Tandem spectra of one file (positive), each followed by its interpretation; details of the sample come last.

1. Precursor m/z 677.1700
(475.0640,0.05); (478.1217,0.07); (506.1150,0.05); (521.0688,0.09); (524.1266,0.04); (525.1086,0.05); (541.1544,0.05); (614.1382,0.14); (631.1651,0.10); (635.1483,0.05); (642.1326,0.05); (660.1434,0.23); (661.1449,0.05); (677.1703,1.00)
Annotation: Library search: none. Candidate ion formulas, none certain: C32H29N4O13+ (score 0.16, explains 97%); C25H34N4O16P+ (score 0.09, explains 95%). Mass differences fit NH3 to 660.1434, H2O + NH3 to 642.1326, CH2O2 to 631.1651. Eluted at 4.0 min.

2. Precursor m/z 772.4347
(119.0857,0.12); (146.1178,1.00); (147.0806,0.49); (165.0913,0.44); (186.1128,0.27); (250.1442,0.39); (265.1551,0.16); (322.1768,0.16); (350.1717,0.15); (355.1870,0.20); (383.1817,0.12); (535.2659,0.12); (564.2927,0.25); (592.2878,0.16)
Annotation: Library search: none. No formula scored well. Small ions: 146.1178 C7H16NO2+, 119.0857 C9H11+. Eluted at 5.3 min.

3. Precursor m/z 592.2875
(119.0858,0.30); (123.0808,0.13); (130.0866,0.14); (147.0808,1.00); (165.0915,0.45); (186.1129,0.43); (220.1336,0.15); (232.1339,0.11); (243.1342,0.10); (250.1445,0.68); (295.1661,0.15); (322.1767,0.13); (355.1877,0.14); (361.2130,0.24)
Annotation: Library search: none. No formula scored well. Small ions: 130.0866 C6H12NO2+, 123.0808 C8H11O+, 119.0858 C9H11+. Eluted at 5.2 min.

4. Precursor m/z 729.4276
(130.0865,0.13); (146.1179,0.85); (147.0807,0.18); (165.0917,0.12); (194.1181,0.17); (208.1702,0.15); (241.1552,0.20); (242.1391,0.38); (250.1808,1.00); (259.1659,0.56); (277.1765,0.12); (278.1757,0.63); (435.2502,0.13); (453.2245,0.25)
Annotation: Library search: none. No formula scored well. Small ions: 165.0917 C10H13O2+, 146.1179 C7H16NO2+, 130.0865 C6H12NO2+. Eluted at 4.3 min.

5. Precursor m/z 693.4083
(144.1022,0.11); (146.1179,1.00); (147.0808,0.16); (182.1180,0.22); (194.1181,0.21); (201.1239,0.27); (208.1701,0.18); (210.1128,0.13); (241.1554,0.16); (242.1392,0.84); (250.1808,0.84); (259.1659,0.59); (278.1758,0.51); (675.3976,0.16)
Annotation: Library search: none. Candidate ion formulas, none certain: C35H57N4O10+ (score 0.09, explains 97%). Mass differences fit H2O to 675.3976. Small ions: 146.1179 C7H16NO2+, 144.1022 C7H14NO2+. Eluted at 4.7 min.

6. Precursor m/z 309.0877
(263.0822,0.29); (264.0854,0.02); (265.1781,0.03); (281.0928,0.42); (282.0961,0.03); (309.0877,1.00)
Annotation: Likely Flazin, O=C(O)c1cc2c([nH]c3ccccc32)c(-c2ccc(CO)o2)n1 (C17H12N2O4, [M+H]+). Eluted at 4.0 min.
Candidates for C17H12N2O4 [M+H]+, with the chance of each: Flazin, O=C(O)c1cc2c([nH]c3ccccc32)c(-c2ccc(CO)o2)n1 76%; not listed 24%
Peak assignments: 263.0822 C16H11N2O2+ (loss of CH2O2); 281.0928 C16H13N2O3+ (loss of CO); 309.0877 precursor

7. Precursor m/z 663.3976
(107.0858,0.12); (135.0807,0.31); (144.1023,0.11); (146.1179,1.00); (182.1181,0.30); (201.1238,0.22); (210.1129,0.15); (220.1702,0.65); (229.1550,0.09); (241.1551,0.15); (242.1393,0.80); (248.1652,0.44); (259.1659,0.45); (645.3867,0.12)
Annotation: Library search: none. Candidate ion formulas, none certain: C34H55N4O9+ (score 0.12, explains 100%). Mass differences fit H2O to 645.3867. Small ions: 146.1179 C7H16NO2+, 144.1023 C7H14NO2+, 135.0807 C9H11O+, 107.0858 C8H11+. Eluted at 5.1 min.

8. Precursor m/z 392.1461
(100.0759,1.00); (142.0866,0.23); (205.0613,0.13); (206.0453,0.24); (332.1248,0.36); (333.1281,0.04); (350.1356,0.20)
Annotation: Ion C18H22N3O7+, likely [M+H]+ of C18H21N3O7; structure open. Class: Carboxylic acids and derivatives. Eluted at 4.2 min.
Candidates for C18H21N3O7 [M+H]+, with the chance of each: CC(=O)N(O)CCCCC(NC(=O)c1coc(-c2ccccc2O)n1)C(=O)O (in silico) 19%; not listed 81%
Peak assignments: 100.0759 C5H10NO+; 142.0866 C7H12NO2+; 205.0613 C10H9N2O3+; 206.0453 C10H8NO4+; 332.1248 C16H18N3O5+ (loss of C2H4O2); 350.1356 C16H20N3O6+ (loss of C2H2O)

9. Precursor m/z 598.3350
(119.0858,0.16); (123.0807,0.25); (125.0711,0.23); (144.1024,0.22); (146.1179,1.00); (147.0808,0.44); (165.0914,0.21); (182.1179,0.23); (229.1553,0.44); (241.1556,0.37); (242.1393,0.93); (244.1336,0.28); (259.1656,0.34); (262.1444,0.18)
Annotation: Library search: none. No formula scored well. Small ions: 146.1179 C7H16NO2+, 144.1024 C7H14NO2+, 125.0711 C6H9N2O+, 123.0807 C8H11O+, 119.0858 C9H11+. Eluted at 4.1 min.

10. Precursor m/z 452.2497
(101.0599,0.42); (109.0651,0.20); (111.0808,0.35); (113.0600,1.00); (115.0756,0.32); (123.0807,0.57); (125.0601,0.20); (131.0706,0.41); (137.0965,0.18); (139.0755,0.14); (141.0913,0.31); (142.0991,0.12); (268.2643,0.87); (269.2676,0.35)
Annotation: Tentative composition C20H38NO10+. Another ion of the same compound would help confirm this. Eluted at 6.5 min.
Peak assignments: 101.0599 C5H9O2+; 109.0651 C7H9O+; 111.0808 C7H11O+; 113.0600 C6H9O2+; 115.0756 C6H11O2+; 123.0807 C8H11O+; 125.0601 C7H9O2+; 131.0706 C6H11O3+; 137.0965 C9H13O+; 139.0755 C8H11O2+; 141.0913 C8H13O2+; 268.2643 C17H34NO+

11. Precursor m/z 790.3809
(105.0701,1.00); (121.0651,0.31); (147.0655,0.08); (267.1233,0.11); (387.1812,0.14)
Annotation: Tentative composition C44H56NO12+. Another ion of the same compound would help confirm this. Eluted at 5.9 min.
Peak assignments: 105.0701 C8H9+; 121.0651 C8H9O+; 147.0655 C6H11O4+; 267.1233 C14H19O5+; 387.1812 C22H27O6+

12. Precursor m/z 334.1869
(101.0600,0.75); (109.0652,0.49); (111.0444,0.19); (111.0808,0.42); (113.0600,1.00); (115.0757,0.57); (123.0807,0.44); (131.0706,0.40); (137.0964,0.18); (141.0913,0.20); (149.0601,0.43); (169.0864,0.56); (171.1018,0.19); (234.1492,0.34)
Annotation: Tentative composition C15H28NO7+. Eluted at 4.3 min.
Peak assignments: 101.0600 C5H9O2+; 109.0652 C7H9O+; 111.0444 C6H7O2+; 111.0808 C7H11O+; 113.0600 C6H9O2+; 115.0757 C6H11O2+; 123.0807 C8H11O+; 131.0706 C6H11O3+; 137.0964 C9H13O+; 141.0913 C8H13O2+; 149.0601 C9H9O2+; 169.0864 C9H13O3+; 171.1018 C9H15O3+; 234.1492 C14H20NO2+

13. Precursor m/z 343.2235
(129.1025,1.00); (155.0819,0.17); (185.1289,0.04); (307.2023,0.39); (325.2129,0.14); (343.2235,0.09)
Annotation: Tentatively CC(C)C=CC(O)C(O)C(O)C(C)C(=O)NC1CCCCNC1=O or a related isomer (C17H30N2O5, [M+H]+). Class: Carboxylic acids and derivatives. Eluted at 3.5 min.
Candidates for C17H30N2O5 [M+H]+, with the chance of each: CC(C)C=CC(O)C(O)C(O)C(C)C(=O)NC1CCCCNC1=O 40%; not listed 60%
Peak assignments: 129.1025 C6H13N2O+; 155.0819 C7H11N2O2+; 185.1289 C9H17N2O2+; 307.2023 C17H27N2O3+ (loss of 2 H2O); 325.2129 C17H29N2O4+ (loss of H2O); 343.2235 precursor

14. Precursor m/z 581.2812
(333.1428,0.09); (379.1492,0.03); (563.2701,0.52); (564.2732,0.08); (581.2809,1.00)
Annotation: Tentative composition C25H42N4NaO10+. Another ion of the same compound would help confirm this. Eluted at 3.6 min.
Peak assignments: 563.2701 C25H40N4NaO9+ (loss of H2O); 581.2809 precursor

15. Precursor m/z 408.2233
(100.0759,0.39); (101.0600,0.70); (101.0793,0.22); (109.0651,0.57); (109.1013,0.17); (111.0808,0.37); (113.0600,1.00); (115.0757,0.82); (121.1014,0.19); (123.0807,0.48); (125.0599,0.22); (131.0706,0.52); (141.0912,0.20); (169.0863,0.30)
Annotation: Tentative composition C18H34NO9+. Eluted at 4.6 min.
Peak assignments: 101.0600 C5H9O2+; 109.0651 C7H9O+; 109.1013 C8H13+; 111.0808 C7H11O+; 113.0600 C6H9O2+; 115.0757 C6H11O2+; 121.1014 C9H13+; 123.0807 C8H11O+; 125.0599 C7H9O2+; 131.0706 C6H11O3+; 141.0912 C8H13O2+; 169.0863 C9H13O3+

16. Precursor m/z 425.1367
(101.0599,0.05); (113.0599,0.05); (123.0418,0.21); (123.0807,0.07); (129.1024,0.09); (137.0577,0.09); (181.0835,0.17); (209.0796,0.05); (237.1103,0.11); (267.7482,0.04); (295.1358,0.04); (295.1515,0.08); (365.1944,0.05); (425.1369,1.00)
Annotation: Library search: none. No formula scored well. Small ions: 129.1024 C6H13N2O+, 123.0807 C8H11O+, 113.0599 C6H9O2+, 101.0599 C5H9O2+. Eluted at 5.9 min.

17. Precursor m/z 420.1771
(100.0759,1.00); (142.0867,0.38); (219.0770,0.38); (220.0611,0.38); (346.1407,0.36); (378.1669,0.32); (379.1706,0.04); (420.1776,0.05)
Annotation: Tentatively COC(=O)C(CCCCN(O)C(C)=O)NC(=O)c1nc(-c2ccccc2O)oc1C (C20H25N3O7, [M+H]+). Eluted at 5.3 min.
Candidates for C20H25N3O7 [M+H]+, with the chance of each: COC(=O)C(CCCCN(O)C(C)=O)NC(=O)c1nc(-c2ccccc2O)oc1C 59%; not listed 41%
Peak assignments: 100.0759 C5H10NO+; 142.0867 C7H12NO2+; 219.0770 C11H11N2O3+; 220.0611 C11H10NO4+; 346.1407 C17H20N3O5+ (loss of C3H6O2); 378.1669 C18H24N3O6+ (loss of C2H2O); 420.1776 precursor

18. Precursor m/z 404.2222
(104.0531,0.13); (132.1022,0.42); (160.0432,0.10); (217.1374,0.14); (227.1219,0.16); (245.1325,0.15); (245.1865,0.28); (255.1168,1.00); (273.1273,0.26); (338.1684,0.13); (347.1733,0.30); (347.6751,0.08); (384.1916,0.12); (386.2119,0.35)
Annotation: Tentatively CSCCC(NC=O)C(=O)NC(CC(C)C)C(=O)NC(CC(C)C)C(=O)O or a related isomer (C18H33N3O5S, [M+H]+). Class: Polypeptides. Eluted at 4.2 min.
Peak assignments: 104.0531 C4H10NS+; 132.1022 C6H14NO2+; 160.0432 C6H10NO2S+; 217.1374 C10H21N2OS+; 227.1219 C11H19N2OS+; 245.1325 C11H21N2O2S+; 245.1865 C12H25N2O3+; 255.1168 C12H19N2O2S+; 273.1273 C12H21N2O3S+; 386.2119 C18H32N3O4S+ (loss of H2O)

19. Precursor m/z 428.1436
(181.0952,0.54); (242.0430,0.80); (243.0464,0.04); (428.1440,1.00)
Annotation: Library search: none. Candidate ion formulas, none certain: C14H27N3O10P+ (score 0.16, explains 94%). Eluted at 4.7 min.

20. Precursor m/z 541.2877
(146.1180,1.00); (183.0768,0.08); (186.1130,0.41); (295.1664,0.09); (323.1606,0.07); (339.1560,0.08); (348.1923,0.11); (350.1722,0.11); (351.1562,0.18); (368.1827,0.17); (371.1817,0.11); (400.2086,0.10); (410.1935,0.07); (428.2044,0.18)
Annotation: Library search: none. Candidate ion formulas, none certain: C25H41N4O9+ (score 0.17, explains 100%). Small ions: 146.1180 C7H16NO2+. Eluted at 4.3 min.

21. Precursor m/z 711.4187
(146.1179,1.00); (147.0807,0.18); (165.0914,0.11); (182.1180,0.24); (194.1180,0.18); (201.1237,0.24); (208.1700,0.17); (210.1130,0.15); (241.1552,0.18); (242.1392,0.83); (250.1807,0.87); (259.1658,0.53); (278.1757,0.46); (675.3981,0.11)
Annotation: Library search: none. No formula scored well. Mass differences fit 2 H2O to 675.3981. Small ions: 146.1179 C7H16NO2+. Eluted at 4.7 min.

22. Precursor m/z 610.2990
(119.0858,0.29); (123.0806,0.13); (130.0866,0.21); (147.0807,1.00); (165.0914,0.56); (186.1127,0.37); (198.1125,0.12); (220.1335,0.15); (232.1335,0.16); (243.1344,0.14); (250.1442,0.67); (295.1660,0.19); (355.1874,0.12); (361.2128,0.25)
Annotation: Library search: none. Candidate ion formulas, none certain: C27H49NO12P+ (score 0.24, explains 100%). Small ions: 130.0866 C6H12NO2+, 123.0806 C8H11O+, 119.0858 C9H11+. Eluted at 5.3 min.

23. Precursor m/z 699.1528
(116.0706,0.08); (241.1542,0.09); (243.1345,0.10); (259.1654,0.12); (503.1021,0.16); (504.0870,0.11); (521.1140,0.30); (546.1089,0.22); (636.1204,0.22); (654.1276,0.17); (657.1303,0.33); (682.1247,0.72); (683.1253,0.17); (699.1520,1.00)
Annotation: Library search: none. Candidate ion formulas, none certain: C28H31N2O19+ (score 0.27, explains 95%). Mass differences fit NH3 to 682.1247. Small ions: 116.0706 C5H10NO2+. Eluted at 4.1 min.

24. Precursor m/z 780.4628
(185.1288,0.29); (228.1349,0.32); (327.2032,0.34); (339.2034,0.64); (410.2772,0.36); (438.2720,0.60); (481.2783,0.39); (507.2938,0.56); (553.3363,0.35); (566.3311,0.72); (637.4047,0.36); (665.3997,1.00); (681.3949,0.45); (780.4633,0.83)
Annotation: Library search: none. No formula scored well. Eluted at 3.4 min.

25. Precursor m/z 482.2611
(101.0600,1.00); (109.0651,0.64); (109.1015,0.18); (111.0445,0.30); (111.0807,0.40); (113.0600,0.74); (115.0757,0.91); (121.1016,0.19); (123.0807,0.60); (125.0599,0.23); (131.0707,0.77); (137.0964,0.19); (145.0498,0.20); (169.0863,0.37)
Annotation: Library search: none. Candidate ion formulas, none certain: C21H40NO11+ (score 0.47, explains 100%). Small ions: 137.0964 C9H13O+, 131.0707 C6H11O3+, 125.0599 C7H9O2+, 123.0807 C8H11O+, 121.1016 C9H13+, 115.0757 C6H11O2+, 113.0600 C6H9O2+, 111.0807 C7H11O+, 111.0445 C6H7O2+, 109.1015 C8H13+, 109.0651 C7H9O+, 101.0600 C5H9O2+. Eluted at 4.9 min.

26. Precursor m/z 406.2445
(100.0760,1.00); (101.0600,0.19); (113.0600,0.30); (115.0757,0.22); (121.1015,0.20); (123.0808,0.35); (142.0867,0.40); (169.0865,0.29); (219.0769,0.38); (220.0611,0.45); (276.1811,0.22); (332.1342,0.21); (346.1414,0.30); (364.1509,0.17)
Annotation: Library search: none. No formula scored well. Small ions: 142.0867 C7H12NO2+, 123.0808 C8H11O+, 121.1015 C9H13+, 115.0757 C6H11O2+, 113.0600 C6H9O2+, 101.0600 C5H9O2+, 100.0760 C5H10NO+. Eluted at 6.5 min.

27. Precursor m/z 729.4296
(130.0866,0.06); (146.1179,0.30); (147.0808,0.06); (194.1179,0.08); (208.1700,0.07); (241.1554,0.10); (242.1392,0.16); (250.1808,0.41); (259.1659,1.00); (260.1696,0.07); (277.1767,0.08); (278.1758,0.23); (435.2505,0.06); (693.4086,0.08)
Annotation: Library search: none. No formula scored well. Small ions: 146.1179 C7H16NO2+, 130.0866 C6H12NO2+. Eluted at 3.9 min.

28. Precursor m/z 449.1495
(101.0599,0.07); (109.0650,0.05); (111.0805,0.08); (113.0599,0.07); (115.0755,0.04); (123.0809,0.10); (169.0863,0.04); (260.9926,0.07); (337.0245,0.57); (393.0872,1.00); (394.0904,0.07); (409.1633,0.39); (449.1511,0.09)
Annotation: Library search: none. No formula scored well. Mass differences fit C4H8 to 393.0872. Small ions: 123.0809 C8H11O+, 113.0599 C6H9O2+, 111.0805 C7H11O+, 101.0599 C5H9O2+. Eluted at 5.8 min.

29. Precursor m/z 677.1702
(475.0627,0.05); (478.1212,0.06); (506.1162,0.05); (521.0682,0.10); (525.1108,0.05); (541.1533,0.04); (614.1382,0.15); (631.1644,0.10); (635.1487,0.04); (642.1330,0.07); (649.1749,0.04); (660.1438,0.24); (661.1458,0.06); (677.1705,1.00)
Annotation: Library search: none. No formula scored well. Mass differences fit NH3 to 660.1438, CO to 649.1749, H2O + NH3 to 642.1330, CH2O2 to 631.1644. Eluted at 3.6 min.

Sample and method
Organism or sample type: Streptomyces sp.
Instrument: Q Exactive
Study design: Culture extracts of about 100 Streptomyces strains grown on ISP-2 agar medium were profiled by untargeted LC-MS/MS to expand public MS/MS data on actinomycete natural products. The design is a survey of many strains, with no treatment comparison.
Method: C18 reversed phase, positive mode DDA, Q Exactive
Extract: methanol
Material: culture extract
Medium: ISP-2 agar
Time: 14 days
Study: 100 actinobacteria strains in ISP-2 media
